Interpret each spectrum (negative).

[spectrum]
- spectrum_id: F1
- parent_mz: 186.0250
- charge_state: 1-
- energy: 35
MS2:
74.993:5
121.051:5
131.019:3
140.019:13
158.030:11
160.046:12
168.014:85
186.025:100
Neutral losses: H2O to 168.014, CO to 158.030, CH2O2 to 140.019. RT = 12.5 min

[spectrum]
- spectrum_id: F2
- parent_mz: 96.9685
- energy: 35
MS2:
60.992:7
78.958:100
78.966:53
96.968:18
Likely inorganic or metal-containing ion. Estimated probability 0.80. RT = 12.5 min

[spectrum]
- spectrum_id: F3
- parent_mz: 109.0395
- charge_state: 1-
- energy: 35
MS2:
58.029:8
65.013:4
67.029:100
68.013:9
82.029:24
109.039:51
Neutral losses: HCN to 82.029, C2H2O to 67.029. RT = 12.4 min

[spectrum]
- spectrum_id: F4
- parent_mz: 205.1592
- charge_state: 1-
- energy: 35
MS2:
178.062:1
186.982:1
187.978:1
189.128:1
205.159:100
Ion formula C14H21O-; adduct and structure open. A better scan would help confirm this. RT = 12.5 min

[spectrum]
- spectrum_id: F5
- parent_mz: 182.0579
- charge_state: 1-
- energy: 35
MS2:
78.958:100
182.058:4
Likely inorganic or metal-containing ion. Estimated probability 0.80. RT = 12.5 min

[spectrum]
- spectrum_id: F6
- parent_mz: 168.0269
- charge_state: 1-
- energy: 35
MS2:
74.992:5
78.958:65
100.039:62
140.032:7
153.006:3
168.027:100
Best ion formula, uncertain: C5H7NNaO4-. This ion alone may not settle the call. RT = 12.6 min

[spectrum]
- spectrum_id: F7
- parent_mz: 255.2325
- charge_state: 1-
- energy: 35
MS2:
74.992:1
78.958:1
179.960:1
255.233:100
Best ion formula, uncertain: C16H31O2-. RT = 12.4 min

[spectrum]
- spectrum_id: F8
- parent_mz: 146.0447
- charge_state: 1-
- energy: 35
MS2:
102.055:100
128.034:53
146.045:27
Ion formula C5H8NO4-; adduct and structure open. A better scan would help confirm this. RT = 12.5 min

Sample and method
Instrument: Q Exactive
Preparation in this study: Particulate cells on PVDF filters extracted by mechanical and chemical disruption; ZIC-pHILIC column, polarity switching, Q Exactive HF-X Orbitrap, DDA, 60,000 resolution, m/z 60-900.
Setting: Puget Sound seawater, 8 m depth, summer
Treatment: 13C7,15N-labelled homarine
Method: HILIC negative mode DDA
Time: 96 hours
Latitude and longitude as deposited: 48.15 N, 123.01 W
Material: marine particulate matter on filter
Dose: 90 nM
Title: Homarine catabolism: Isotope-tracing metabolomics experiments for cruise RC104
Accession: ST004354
